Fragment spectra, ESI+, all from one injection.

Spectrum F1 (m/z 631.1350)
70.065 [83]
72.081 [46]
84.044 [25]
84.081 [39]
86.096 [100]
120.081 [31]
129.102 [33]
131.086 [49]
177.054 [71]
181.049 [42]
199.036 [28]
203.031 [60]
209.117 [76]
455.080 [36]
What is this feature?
Low-mass fragments fit 131.086 C10H11+, 120.081 C8H10N+, 86.096 C5H12N+, 84.081 C5H10N+, 84.044 C4H6NO+, 72.081 C4H10N+, 70.065 C4H8N+. Often a marker: 120.081 (phenylalanine immonium), 84.081 (lysine or pipecolate immonium), 84.044 (glutamate or glutamine fragment); isomers are possible. No formula scored well. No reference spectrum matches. tR 3.0 min.

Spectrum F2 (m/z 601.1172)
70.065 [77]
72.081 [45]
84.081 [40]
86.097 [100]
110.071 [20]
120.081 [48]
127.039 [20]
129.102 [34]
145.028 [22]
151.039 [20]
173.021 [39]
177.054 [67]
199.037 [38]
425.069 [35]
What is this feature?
Low-mass fragments fit 120.081 C8H10N+, 86.097 C5H12N+, 84.081 C5H10N+, 72.081 C4H10N+, 70.065 C4H8N+. Often a marker: 120.081 (phenylalanine immonium), 84.081 (lysine or pipecolate immonium), 70.065 (proline immonium); isomers are possible. No formula scored well. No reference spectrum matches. tR 3.0 min.

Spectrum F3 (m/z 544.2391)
70.065 [7]
86.096 [10]
245.117 [22] = C15H17O3+
255.065 [100] = C15H11O4+
255.137 [5] = C17H19O2+
273.112 [14] = C16H17O4+
273.148 [25] = C17H21O3+
291.122 [18] = C16H19O5+
301.143 [31] = C18H21O4+
302.146 [6]
319.153 [17] = C18H23O5+
347.149 [23] = C19H23O6+
365.159 [30] = C19H25O7+
366.163 [7]
Annotation?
Best ion formula, uncertain: C25H38NO12+. tR 3.0 min.

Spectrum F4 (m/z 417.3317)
70.065 [13] = C4H8N+
72.081 [50] = C4H10N+
81.070 [17] = C6H9+
86.096 [16] = C5H12N+
95.085 [16] = C7H11+
107.085 [12] = C8H11+
109.065 [16] = C7H9O+
167.070 [45] = C9H11O3+
181.049 [31] = C9H9O4+
228.159 [11] = C12H22NO3+
255.065 [14]
381.311 [11] = C22H41N2O3+
399.321 [15] = C22H43N2O4+
417.332 [100] = C22H45N2O5+ (precursor)
What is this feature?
Composition C22H45N2O5+; not identified further. A better scan would help confirm this. tR 3.2 min.

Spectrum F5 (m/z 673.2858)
70.065 [100] = C4H8N+
72.081 [25] = C4H10N+
84.045 [23] = C4H6NO+
85.029 [36] = C4H5O2+
86.096 [69] = C5H12N+
110.071 [28] = C5H8N3+
120.081 [25] = C8H10N+
130.065 [41] = C9H8N+
179.055 [39]
181.050 [29]
345.141 [28]
361.116 [63]
641.254 [32] = C33H38N4NaO8+
673.288 [30] = C34H42N4NaO9+ (precursor)
Annotation?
Best ion formula, uncertain: C34H42N4NaO9+. The call may need more than this one scan. tR 3.2 min.

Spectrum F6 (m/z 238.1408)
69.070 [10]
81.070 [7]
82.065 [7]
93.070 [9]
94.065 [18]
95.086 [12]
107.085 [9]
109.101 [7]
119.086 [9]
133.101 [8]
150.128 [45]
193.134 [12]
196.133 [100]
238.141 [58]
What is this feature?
Low-mass fragments fit 109.101 C8H13+, 95.086 C7H11+, 82.065 C5H8N+, 81.070 C6H9+, 69.070 C5H9+. Ranked ion formulas (unconfirmed): C11H21NNaO3+ (score 0.10, explains 88%). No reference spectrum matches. tR 3.0 min.

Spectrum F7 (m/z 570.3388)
60.081 [5] = C3H10N+
70.065 [6] = C4H8N+
86.096 [21] = C5H12N+
104.107 [82] = C5H14NO+
125.000 [5] = C2H6O4P+
184.073 [100] = C5H15NO4P+
185.077 [5]
342.990 [5]
412.209 [4] = C17H35NO8P+
552.331 [4] = C26H51NO9P+
Annotation?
A weak lead: LPC 18:1;O3, C26H52NO10P, [M+H]+. tR 3.1 min.

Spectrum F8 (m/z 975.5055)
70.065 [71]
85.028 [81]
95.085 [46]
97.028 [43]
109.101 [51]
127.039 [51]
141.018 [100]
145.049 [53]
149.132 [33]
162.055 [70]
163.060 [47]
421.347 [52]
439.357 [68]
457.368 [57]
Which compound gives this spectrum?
Low-mass fragments fit 149.132 C11H17+, 109.101 C8H13+, 95.085 C7H11+, 85.028 C4H5O2+, 70.065 C4H8N+. Often a marker: 70.065 (proline immonium); isomers are possible. No formula scored well. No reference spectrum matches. tR 3.1 min.

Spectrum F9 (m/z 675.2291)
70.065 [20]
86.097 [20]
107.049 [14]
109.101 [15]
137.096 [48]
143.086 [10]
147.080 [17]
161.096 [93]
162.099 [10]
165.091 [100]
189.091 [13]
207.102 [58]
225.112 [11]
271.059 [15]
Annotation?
Ranked ion formulas (unconfirmed): C21H43N2O22+ (score 0.90, explains 100%). Assuming C21H43N2O22+: main product ions: 271.059 C15H11O5+, 225.112 C12H17O4+, 207.102 C12H15O3+, 189.091 C12H13O2+, 165.091 C10H13O2+, 161.096 C11H13O+, 147.080 C10H11O+, 143.086 C11H11+, 137.096 C9H13O+, 109.101 C8H13+, 107.049 C7H7O+, 86.097 C5H12N+, 70.065 C4H8N+. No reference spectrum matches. tR 3.0 min.

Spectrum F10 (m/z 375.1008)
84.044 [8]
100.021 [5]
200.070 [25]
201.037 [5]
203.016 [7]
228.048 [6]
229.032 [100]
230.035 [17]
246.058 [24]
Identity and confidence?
Precursor loses C5H7NO3 to 246.058. Ranked ion formulas (unconfirmed): C18H19N2O5S+ (score 0.57, explains 100%). If right, neutral C18H18N2O5S, [M+H]+. Assuming C18H19N2O5S+: main product ions: 246.058 C13H12NO2S+, 229.032 C13H9O2S+, 228.048 C13H10NOS+, 203.016 C11H7O2S+, 201.037 C12H9OS+, 200.070 C12H10NO2+, 100.021 C4H6NS+, 84.044 C4H6NO+. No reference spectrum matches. tR 3.0 min.

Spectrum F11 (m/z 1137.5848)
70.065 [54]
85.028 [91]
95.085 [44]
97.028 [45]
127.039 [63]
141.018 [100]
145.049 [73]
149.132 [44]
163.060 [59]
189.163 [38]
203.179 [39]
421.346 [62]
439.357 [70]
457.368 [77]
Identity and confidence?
Low-mass fragments fit 149.132 C11H17+, 95.085 C7H11+, 85.028 C4H5O2+, 70.065 C4H8N+. Often a marker: 70.065 (proline immonium); isomers are possible. No formula scored well. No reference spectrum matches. tR 3.1 min.

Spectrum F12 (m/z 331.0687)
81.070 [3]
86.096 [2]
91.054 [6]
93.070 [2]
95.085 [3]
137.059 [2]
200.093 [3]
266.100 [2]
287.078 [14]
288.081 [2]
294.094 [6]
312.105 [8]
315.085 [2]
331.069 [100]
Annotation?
Composition C17H12N2NaO4+; not identified further. Another ion of the same compound would help confirm this. tR 3.2 min.

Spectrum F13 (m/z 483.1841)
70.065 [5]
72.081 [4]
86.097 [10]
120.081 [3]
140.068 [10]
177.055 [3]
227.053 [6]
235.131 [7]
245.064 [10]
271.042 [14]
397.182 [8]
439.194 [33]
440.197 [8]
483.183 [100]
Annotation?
Precursor loses CO2 to 439.194, C3H2O3 to 397.182. Low-mass fragments fit 120.081 C8H10N+, 86.097 C5H12N+, 72.081 C4H10N+, 70.065 C4H8N+. Often a marker: 86.097 (leucine or isoleucine immonium); isomers are possible. No formula scored well. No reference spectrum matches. tR 3.1 min.

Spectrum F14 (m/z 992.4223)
70.065 [100] = C4H8N+
72.081 [22] = C4H10N+
84.044 [16] = C4H6NO+
86.096 [32] = C5H12N+
136.076 [49] = C8H10NO+
146.060 [19] = C9H8NO+
159.091 [16] = C10H11N2+
162.055 [21] = C9H8NO2+
181.097 [10] = C9H13N2O2+
188.070 [20] = C11H10NO2+
190.050 [10] = C10H8NO3+
271.060 [45]
314.148 [18]
342.144 [10]
Which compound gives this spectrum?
[M+H]+ of C50H57N9O13; probably Legumenin, CC(C)C1NC(=O)C2NC(=O)C(Cc3ccc(O)cc3)NC(=O)C3CCCN3C(=O)C3CC(Oc4ccc(cc4)CC(NC1=O)C(=O)NC(C(C)O)C(=O)NC(C(=O)O)Cc1cn2c2ccccc12)C(=O)N3 or a near isomer. tR 3.1 min.
Chance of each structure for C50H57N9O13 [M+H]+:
  Legumenin, CC(C)C1NC(=O)C2NC(=O)C(Cc3ccc(O)cc3)NC(=O)C3CCCN3C(=O)C3CC(Oc4ccc(cc4)CC(NC1=O)C(=O)NC(C(C)O)C(=O)NC(C(=O)O)Cc1cn2c2ccccc12)C(=O)N3 (0.38)
  not listed (0.62)

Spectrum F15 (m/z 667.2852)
70.065 [9] = C4H8N+
72.081 [5] = C4H10N+
86.097 [8] = C5H12N+
145.028 [30] = C9H5O2+
149.060 [7] = C9H9O2+
177.055 [100] = C10H9O3+
178.058 [9]
179.070 [4] = C10H11O3+
181.086 [5] = C10H13O3+
201.054 [10] = C12H9O3+
209.081 [24] = C11H13O4+
210.087 [6]
265.154 [6] = C14H21N2O3+
What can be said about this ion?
Best ion formula, uncertain: C35H43N2O11+. tR 3.1 min.

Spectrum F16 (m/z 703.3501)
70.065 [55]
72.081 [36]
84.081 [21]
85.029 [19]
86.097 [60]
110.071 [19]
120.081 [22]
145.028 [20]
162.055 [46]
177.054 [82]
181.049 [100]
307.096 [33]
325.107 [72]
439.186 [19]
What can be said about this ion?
Low-mass fragments fit 120.081 C8H10N+, 86.097 C5H12N+, 85.029 C4H5O2+, 84.081 C5H10N+, 72.081 C4H10N+, 70.065 C4H8N+. Often a marker: 120.081 (phenylalanine immonium), 86.097 (leucine or isoleucine immonium), 84.081 (lysine or pipecolate immonium); isomers are possible. No formula scored well. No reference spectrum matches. tR 3.0 min.

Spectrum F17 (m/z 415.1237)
69.034 [5] = C4H5O+
81.034 [13] = C5H5O+
97.028 [6] = C5H5O2+
109.028 [91] = C6H5O2+
110.032 [6]
127.039 [100] = C6H7O3+
128.042 [6]
133.101 [5] = C10H13+
139.039 [6] = C7H7O3+
169.049 [9] = C8H9O4+
229.071 [4] = C10H13O6+
What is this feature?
C18H23O11+; most likely C18H22O11 as [M+H]+. No structure assigned. tR 3.0 min.

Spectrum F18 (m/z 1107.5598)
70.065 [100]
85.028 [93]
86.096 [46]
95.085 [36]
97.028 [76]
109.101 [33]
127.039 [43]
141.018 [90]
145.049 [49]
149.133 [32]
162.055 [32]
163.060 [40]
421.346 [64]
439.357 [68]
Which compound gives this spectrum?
Low-mass fragments fit 149.133 C11H17+, 109.101 C8H13+, 95.085 C7H11+, 86.096 C5H12N+, 85.028 C4H5O2+, 70.065 C4H8N+. Often a marker: 86.096 (leucine or isoleucine immonium), 70.065 (proline immonium); isomers are possible. No formula scored well. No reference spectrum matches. tR 3.0 min.

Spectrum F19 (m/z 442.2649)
69.034 [12] = C4H5O+
81.034 [11] = C5H5O+
85.028 [23] = C4H5O2+
93.070 [10] = C7H9+
97.028 [13] = C5H5O2+
109.028 [13] = C6H5O2+
127.039 [37] = C6H7O3+
135.117 [45] = C10H15+
145.028 [25] = C9H5O2+
145.049 [12] = C6H9O4+
177.055 [100] = C10H9O3+
178.058 [14]
195.138 [10] = C12H19O2+
265.154 [24]
Annotation?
C19H40NO10+; most likely C19H36O10 as [M+NH4]+. No structure assigned. tR 3.0 min.

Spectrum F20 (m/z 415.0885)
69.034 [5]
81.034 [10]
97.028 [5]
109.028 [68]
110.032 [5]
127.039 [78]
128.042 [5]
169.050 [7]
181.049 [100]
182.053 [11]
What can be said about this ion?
Ranked ion formulas (unconfirmed): C18H15N4O8+ (score 0.12, explains 94%). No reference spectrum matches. tR 3.0 min.

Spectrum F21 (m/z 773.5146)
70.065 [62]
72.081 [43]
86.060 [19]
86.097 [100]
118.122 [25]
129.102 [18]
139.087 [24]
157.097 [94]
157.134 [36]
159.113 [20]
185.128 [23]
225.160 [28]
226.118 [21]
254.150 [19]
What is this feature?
Low-mass fragments fit 118.122 C6H16NO+, 86.097 C5H12N+, 86.060 C4H8NO+, 72.081 C4H10N+, 70.065 C4H8N+. Often a marker: 86.097 (leucine or isoleucine immonium), 70.065 (proline immonium); isomers are possible. No formula scored well. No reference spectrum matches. tR 3.2 min.

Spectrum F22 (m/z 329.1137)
100.112 [16]
124.076 [45] = C7H10NO+
137.060 [13] = C8H9O2+
172.039 [15] = C10H6NO2+
204.066 [67] = C11H10NO3+
251.083 [19] = C15H11N2O2+
265.097 [22] = C16H13N2O2+
283.108 [17] = C16H15N2O3+
293.092 [73] = C17H13N2O3+
294.094 [16]
311.102 [100] = C17H15N2O4+
312.105 [19]
315.086 [11]
329.113 [14] = C17H17N2O5+ (precursor)
Identity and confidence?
C17H17N2O5+; most likely C17H16N2O5 as [M+H]+. No structure assigned. tR 3.3 min.

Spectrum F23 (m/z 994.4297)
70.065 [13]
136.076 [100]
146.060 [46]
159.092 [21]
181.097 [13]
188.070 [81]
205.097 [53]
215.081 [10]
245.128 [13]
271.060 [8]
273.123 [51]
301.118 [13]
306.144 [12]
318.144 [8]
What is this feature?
Low-mass fragments fit 159.092 C10H11N2+, 70.065 C4H8N+. Often a marker: 159.092 (tryptophan immonium); isomers are possible. No formula scored well. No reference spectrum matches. tR 3.1 min.

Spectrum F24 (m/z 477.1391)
69.034 [6] = C4H5O+
81.034 [7] = C5H5O+
97.028 [5] = C5H5O2+
109.028 [12] = C6H5O2+
127.039 [9] = C6H7O3+
147.044 [9] = C9H7O2+
153.018 [41] = C7H5O4+
171.029 [28] = C7H7O5+
187.060 [9] = C8H11O5+
271.060 [7] = C15H11O5+
272.063 [10]
273.075 [100] = C15H13O5+
274.079 [17]
What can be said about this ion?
[M+H]+ of C23H24O11; a weak lead is CC(=O)OCC1OC(Oc2cc(O)c3c(c2)OC(c2ccc(O)cc2)CC3=O)C(O)C(O)C1O or something close to it. tR 3.2 min.
Chance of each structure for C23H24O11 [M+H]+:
  CC(=O)OCC1OC(Oc2cc(O)c3c(c2)OC(c2ccc(O)cc2)CC3=O)C(O)C(O)C1O (0.11)
  not listed (0.89)

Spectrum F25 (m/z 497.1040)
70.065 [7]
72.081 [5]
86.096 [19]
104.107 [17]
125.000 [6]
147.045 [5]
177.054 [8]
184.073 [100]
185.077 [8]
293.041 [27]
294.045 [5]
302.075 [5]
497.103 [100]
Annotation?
Low-mass fragments fit 104.107 C5H14NO+, 86.096 C5H12N+, 70.065 C4H8N+. Often a marker: 104.107 (choline); isomers are possible. Ranked ion formulas (unconfirmed): C20H21N2O13+ (score 0.30, explains 89%). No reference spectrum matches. tR 3.1 min.

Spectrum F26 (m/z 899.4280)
70.065 [71] = C4H8N+
72.081 [18] = C4H10N+
84.045 [17] = C4H6NO+
86.096 [30] = C5H12N+
120.081 [13] = C8H10N+
136.076 [76] = C8H10NO+
146.060 [38] = C9H8NO+
159.092 [100] = C10H11N2+
162.055 [16] = C9H8NO2+
177.055 [15] = C10H9O3+
191.081 [14] = C10H11N2O2+
273.123 [38] = C15H17N2O3+
288.134 [14] = C15H18N3O3+
301.154 [21]
Best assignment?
Best ion formula, uncertain: C46H59N8O11+. tR 3.2 min.

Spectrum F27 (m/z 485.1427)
177.055 [22] = C10H9O3+
255.065 [100] = C15H11O4+
256.068 [16]
265.154 [7]
Best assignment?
Best ion formula, uncertain: C25H25O10+. tR 3.2 min.

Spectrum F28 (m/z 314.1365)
108.044 [16] = C6H6NO+
121.065 [33] = C8H9O+ (piece *CCc1ccc(O)cc1)
144.081 [5] = C10H10N+
145.028 [24] = C9H5O2+
151.039 [5] = C8H7O3+
156.077 [34]
157.081 [6]
158.007 [24]
177.055 [100] = C10H9O3+ feruloyl acylium
178.058 [13]
245.103 [7]
286.180 [5]
298.179 [16]
314.137 [19] = C18H20NO4+ (precursor)
Which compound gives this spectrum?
Likely feruloyltyramine, COc1cc(C=CC(=O)NCCc2ccc(O)cc2)ccc1O (C18H19NO4, [M+H]+). Likely class: Phenols. tR 3.1 min.
Chance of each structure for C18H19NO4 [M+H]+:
  feruloyltyramine, COc1cc(C=CC(=O)NCCc2ccc(O)cc2)ccc1O (0.81)
  not listed (0.19)

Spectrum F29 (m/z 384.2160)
60.081 [5] = C3H10N+
86.097 [22] = C5H12N+
104.107 [99] = C5H14NO+
105.110 [4]
125.000 [5] = C2H6O4P+
151.039 [18] = C8H7O3+
184.073 [100] = C5H15NO4P+
185.077 [6]
201.148 [6] = C11H21O3+
366.203 [8] = C16H33NO6P+
384.214 [16] = C16H35NO7P+ (precursor)
Which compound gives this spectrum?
A weak lead: LPC 8:0, C16H34NO7P, [M+H]+. tR 3.1 min.

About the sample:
Species: Mus musculus
Mass spectrometer: Q Exactive
Preparation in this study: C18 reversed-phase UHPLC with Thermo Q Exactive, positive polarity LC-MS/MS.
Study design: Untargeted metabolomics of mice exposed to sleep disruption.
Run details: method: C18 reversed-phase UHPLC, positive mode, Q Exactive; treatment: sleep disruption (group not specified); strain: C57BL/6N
Dataset: ONR MouseStudy
